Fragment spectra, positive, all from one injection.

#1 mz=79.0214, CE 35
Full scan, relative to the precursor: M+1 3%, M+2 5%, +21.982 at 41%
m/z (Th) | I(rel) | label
54.221 | 32 | 
55.079 | 29 | 
56.922 | 30 | 
58.014 | 34 | 
58.430 | 32 | 
58.527 | 32 | 
60.289 | 28 | 
61.011 | 227 | C2H5S+ (loss of H2O)
62.019 | 66 | 
63.998 | 999 | 
74.430 | 29 | 
79.022 | 818 | C2H7OS+ precursor
What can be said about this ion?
Likely Dimethyl sulfoxide, C[S+](C)[O-] (C2H6OS, [M+H]+). This scan alone may not settle the call. RT = 8.8 min.
Chance of each structure for C2H6OS [M+H]+: Dimethyl sulfoxide, C[S+](C)[O-] 0.84 | not listed 0.16

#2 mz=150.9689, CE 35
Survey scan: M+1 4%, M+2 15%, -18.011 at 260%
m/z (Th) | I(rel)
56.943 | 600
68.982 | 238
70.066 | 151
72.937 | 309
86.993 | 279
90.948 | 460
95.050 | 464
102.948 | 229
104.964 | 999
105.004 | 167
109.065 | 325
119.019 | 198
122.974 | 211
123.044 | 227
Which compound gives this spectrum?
Likely inorganic or metal-containing ion. RT = 8.8 min

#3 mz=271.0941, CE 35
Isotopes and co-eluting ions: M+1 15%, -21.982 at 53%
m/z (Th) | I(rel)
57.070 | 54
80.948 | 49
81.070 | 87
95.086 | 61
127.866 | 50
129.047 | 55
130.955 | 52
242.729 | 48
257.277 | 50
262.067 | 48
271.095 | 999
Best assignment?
Ion formula probably C14H16NaO4+. This scan alone may not settle the call. RT = 8.8 min

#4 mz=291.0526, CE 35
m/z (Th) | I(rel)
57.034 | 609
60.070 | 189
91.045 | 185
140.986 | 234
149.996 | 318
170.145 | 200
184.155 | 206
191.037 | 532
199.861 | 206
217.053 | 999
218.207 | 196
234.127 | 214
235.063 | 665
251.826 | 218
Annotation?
Candidate ion formulas, none certain: C5H16N4O6PS+ (48% of fragment height). Mass differences fit C2H2O3 to 217.053. By mass alone: 57.034 C3H5O+. The spectrum may be mixed. RT = 8.8 min

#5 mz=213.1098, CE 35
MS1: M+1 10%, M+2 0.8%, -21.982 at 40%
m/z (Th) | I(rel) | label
53.032 | 14 | 
67.054 | 15 | C5H7+
69.070 | 26 | C5H9+
81.070 | 17 | C6H9+
84.960 | 39 | 
93.070 | 15 | C7H9+
95.086 | 15 | C7H11+
181.046 | 13 | 
213.110 | 999 | C9H18NaO4+ precursor
Best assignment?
Ion formula probably C9H18NaO4+. RT = 8.8 min

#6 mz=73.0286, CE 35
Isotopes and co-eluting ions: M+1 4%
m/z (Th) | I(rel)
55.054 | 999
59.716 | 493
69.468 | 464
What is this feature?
Composition C3H5O2+; not identified further. Possibly formed in the source. Some main peaks are unassigned, so the spectrum may be mixed. RT = 8.8 min

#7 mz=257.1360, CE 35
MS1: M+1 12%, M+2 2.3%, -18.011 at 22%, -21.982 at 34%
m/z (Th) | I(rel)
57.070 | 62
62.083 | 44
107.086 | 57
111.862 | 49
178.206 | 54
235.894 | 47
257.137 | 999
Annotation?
Composition C11H22NaO5+; not identified further. Another ion of the same compound would help confirm this. RT = 8.8 min

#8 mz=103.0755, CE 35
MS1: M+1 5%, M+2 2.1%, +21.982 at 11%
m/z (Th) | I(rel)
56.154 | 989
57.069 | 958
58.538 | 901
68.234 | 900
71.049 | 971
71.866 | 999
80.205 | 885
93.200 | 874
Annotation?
Composition C5H11O2+; not identified further. Some main peaks are unassigned, so the spectrum may be mixed. RT = 8.8 min

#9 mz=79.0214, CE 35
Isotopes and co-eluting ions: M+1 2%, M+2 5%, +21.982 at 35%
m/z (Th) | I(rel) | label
50.286 | 22 | 
61.011 | 180 | C2H5S+ (loss of H2O)
61.905 | 24 | 
62.019 | 62 | 
62.990 | 39 | 
63.998 | 999 | 
72.022 | 25 | 
74.692 | 22 | 
79.022 | 723 | C2H7OS+ precursor
Best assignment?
Best structure, with high confidence: Dimethyl sulfoxide, C[S+](C)[O-] (C2H6OS, [M+H]+). RT = 8.9 min.
Chance of each structure for C2H6OS [M+H]+: Dimethyl sulfoxide, C[S+](C)[O-] 0.91 | not listed 0.09

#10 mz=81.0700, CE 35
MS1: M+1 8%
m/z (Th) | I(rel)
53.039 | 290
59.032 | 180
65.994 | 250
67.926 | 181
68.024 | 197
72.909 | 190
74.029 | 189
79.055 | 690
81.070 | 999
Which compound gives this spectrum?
Ion formula probably C6H9+. This scan alone may not settle the call. RT = 8.9 min

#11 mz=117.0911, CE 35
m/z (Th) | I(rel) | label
56.965 | 687 | 
57.034 | 278 | C3H5O+ (loss of C3H8O)
57.070 | 999 | C4H9+ (loss of C2H4O2)
59.049 | 193 | C3H7O+ (loss of C3H6O)
61.029 | 176 | C2H5O2+ (loss of C4H8)
62.036 | 133 | 
72.045 | 320 | 
84.960 | 816 | 
85.065 | 319 | C5H9O+ (loss of CH4O)
102.971 | 174 | 
117.091 | 451 | C6H13O2+ precursor
What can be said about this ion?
C6H13O2+; most likely C6H12O2 as [M+H]+. No structure assigned. The spectrum may be mixed. RT = 8.9 min.
Chance of each structure for C6H12O2 [M+H]+: Methyl (R)-2-methylbutanoate, CCC(C)C(=O)OC 0.47 | Methyl isovalerate, COC(=O)CC(C)C 0.06 | Methyl pentanoate, CCCCC(=O)OC 0.04 | not listed 0.43

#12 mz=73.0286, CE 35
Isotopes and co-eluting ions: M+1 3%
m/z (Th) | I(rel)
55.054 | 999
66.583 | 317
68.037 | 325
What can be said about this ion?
Composition C3H5O2+; not identified further. Possibly formed in the source. Some main peaks are unassigned, so the spectrum may be mixed. RT = 8.9 min

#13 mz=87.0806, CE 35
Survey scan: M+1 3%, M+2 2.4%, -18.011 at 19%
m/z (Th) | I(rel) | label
57.025 | 653 | 
69.070 | 999 | C5H9+ (loss of H2O)
87.080 | 586 | C5H11O+ precursor
Which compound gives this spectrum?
Composition C5H11O+; not identified further. RT = 8.9 min.
Chance of each structure for C5H10O [M+H]+: Cyclopentanol, OC1CCCC1 0.07 | 2-methyl-3-buten-2-ol, C=CC(C)(C)O 0.06 | 2-Methyltetrahydrofuran, CC1CCCO1 0.03 | not listed 0.84

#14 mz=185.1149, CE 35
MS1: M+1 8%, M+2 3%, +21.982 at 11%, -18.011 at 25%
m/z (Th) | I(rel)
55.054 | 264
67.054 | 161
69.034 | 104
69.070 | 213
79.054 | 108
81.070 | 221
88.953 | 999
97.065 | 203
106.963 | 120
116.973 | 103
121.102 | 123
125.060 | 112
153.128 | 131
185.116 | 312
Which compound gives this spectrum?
Ion formula probably C8H18NaO3+. Some main peaks are unassigned, so the spectrum may be mixed. RT = 8.9 min

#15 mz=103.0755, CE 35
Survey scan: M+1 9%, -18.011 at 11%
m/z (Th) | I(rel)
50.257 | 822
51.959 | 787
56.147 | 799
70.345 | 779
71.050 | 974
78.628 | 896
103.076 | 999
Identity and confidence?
Composition C5H11O2+; not identified further. This scan alone may not settle the call. Some main peaks are unassigned, so the spectrum may be mixed. RT = 8.9 min

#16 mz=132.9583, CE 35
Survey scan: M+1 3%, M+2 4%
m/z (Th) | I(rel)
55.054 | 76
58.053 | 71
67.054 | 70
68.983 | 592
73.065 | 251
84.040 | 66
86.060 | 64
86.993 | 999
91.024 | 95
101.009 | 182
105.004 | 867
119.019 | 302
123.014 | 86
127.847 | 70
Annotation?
Unassigned. RT = 8.9 min

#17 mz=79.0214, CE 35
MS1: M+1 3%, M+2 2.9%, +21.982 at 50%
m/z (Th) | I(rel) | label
52.910 | 31 | 
61.011 | 202 | C2H5S+ (loss of H2O)
62.019 | 57 | 
62.990 | 28 | 
63.998 | 999 | 
72.329 | 26 | 
73.560 | 23 | 
79.022 | 817 | C2H7OS+ precursor
Identity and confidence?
Best structure, with high confidence: Dimethyl sulfoxide, C[S+](C)[O-] (C2H6OS, [M+H]+). RT = 8.9 min.
Chance of each structure for C2H6OS [M+H]+: Dimethyl sulfoxide, C[S+](C)[O-] 0.90 | not listed 0.10

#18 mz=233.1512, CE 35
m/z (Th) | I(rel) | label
57.034 | 999 | C3H5O+
59.050 | 359 | C3H7O+
72.045 | 59 | 
81.070 | 95 | C6H9+
115.076 | 55 | C6H11O2+
141.066 | 80 | 
233.152 | 713 | C13H22NaO2+ precursor
Identity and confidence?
C13H22NaO2+; most likely C13H22O2 as [M+Na]+. No structure assigned. Another ion of the same compound would help confirm this. The spectrum may be mixed. RT = 9.0 min

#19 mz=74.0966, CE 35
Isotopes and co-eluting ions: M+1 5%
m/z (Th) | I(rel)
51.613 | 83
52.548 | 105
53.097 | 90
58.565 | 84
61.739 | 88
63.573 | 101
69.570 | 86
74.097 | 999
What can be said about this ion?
Ion formula probably C4H12N+. This scan alone may not settle the call. RT = 9.0 min

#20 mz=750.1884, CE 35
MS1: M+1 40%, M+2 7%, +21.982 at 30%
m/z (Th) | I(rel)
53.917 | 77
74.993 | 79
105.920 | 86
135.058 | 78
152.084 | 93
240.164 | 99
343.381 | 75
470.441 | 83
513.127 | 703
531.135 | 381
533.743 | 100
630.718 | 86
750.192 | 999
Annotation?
Unknown. RT = 9.0 min

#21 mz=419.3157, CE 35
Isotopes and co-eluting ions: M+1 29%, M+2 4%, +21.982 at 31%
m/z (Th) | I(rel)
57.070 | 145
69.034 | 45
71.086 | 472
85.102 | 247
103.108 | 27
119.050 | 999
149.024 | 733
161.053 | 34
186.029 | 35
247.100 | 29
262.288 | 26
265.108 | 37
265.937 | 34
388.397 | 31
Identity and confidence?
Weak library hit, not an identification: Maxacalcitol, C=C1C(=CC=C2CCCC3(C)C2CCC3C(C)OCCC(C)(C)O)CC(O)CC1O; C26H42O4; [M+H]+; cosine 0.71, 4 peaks. Candidate ion formulas, none certain: C26H43O4+ (63% of fragment height). Top candidate: [M+H]+ of C26H42O4. Assuming C26H43O4+: assigned ions: 149.024 C8H5O3+, 119.050 C8H7O+, 85.102 C6H13+, 71.086 C5H11+, 69.034 C4H5O+, 57.070 C4H9+. RT = 9.0 min

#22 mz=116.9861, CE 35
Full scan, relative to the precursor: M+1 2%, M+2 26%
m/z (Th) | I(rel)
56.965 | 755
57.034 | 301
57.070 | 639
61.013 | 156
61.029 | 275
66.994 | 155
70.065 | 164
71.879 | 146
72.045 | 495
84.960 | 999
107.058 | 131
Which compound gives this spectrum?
Likely inorganic or metal-containing ion. This scan alone may not settle the call. RT = 9.0 min

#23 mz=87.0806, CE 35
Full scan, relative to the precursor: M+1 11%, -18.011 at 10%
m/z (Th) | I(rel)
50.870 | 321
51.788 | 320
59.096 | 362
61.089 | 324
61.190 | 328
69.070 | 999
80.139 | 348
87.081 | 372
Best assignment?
Composition C5H11O+; not identified further. Some main peaks are unassigned, so the spectrum may be mixed. RT = 9.0 min

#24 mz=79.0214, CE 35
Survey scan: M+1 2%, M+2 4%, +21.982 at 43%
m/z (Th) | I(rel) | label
50.084 | 23 | 
51.066 | 26 | 
61.011 | 182 | C2H5S+ (loss of H2O)
62.019 | 60 | 
62.990 | 44 | CH3OS+ (loss of CH4)
63.998 | 999 | 
73.708 | 30 | 
79.022 | 716 | C2H7OS+ precursor
What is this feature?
Best structure, with high confidence: Dimethyl sulfoxide, C[S+](C)[O-] (C2H6OS, [M+H]+). RT = 9.0 min.
Chance of each structure for C2H6OS [M+H]+: Dimethyl sulfoxide, C[S+](C)[O-] 0.90 | not listed 0.10

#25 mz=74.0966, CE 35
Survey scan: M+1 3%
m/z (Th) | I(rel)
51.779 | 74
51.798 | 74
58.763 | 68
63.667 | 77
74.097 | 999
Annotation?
Ion formula probably C4H12N+. This scan alone may not settle the call. RT = 9.0 min

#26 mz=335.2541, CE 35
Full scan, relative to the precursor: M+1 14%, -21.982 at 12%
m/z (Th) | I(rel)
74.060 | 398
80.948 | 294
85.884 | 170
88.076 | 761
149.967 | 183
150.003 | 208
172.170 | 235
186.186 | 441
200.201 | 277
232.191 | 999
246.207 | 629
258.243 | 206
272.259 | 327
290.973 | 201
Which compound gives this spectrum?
Candidate ion formulas, none certain: C16H35N2O5+ (58% of fragment height). By mass alone: 88.076 C4H10NO+, 74.060 C3H8NO+. RT = 9.1 min

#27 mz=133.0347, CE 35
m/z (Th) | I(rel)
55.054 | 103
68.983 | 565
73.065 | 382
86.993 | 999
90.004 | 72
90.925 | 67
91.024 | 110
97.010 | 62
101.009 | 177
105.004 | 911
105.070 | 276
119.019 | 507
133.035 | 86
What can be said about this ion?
Reads as magnesium adduct ion (MgC3H9O4+). The spectrum may be mixed. RT = 9.1 min

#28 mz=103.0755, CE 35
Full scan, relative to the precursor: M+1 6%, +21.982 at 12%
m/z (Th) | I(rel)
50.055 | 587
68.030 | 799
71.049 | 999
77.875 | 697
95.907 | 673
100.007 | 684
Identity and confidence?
C5H11O2+; most likely C5H10O2 as [M+H]+. No structure assigned. Some main peaks are unassigned, so the spectrum may be mixed. RT = 9.1 min

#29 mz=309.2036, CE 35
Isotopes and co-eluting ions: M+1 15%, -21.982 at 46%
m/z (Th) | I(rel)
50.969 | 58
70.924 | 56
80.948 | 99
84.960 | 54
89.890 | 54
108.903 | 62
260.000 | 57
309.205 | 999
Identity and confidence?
Ion formula probably C16H30NaO4+. This scan alone may not settle the call. RT = 9.1 min

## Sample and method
Source: Vibrio cholerae
Mass spectrometer: Thermo Fusion Orbitrap
Material: bacterial cells
Strain: N16961 background
Method: rp pos
Sample metadata: factor: mutanat; sample source: Bacterial origin
Project: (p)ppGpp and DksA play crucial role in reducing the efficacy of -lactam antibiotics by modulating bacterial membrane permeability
